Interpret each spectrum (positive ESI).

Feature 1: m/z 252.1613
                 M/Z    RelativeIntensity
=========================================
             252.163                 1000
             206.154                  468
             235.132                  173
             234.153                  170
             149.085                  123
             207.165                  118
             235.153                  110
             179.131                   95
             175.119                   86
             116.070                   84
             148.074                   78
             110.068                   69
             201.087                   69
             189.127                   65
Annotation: Fragments with one fitting formula: 116.070 C5H10NO2+. tR 3.0 min.

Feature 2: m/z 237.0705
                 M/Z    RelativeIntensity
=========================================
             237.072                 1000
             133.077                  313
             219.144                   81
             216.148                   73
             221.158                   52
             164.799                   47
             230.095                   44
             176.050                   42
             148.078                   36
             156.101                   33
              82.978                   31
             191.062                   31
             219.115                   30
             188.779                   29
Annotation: Unassigned. tR 2.7 min.

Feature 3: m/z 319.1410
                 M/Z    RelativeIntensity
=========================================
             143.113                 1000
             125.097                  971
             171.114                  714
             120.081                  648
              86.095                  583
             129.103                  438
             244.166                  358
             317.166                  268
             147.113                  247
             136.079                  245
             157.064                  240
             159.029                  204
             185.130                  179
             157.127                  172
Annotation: Fragments with one fitting formula: 125.097 C8H13O+, 86.095 C5H12N+. tR 2.5 min.

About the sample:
Source: Mus musculus
Instrument: maXis
Run details: antibiotics: none; time: 6 months; treatment: high-fat diet; genotype: Cd8a knockout; material: feces; method: reverse phase C18, ESI positive, maXis Impact HD; strain: C57Bl/6; health: NASH, obesity, CD8KO; extract: ethanol-water (9:1)
Data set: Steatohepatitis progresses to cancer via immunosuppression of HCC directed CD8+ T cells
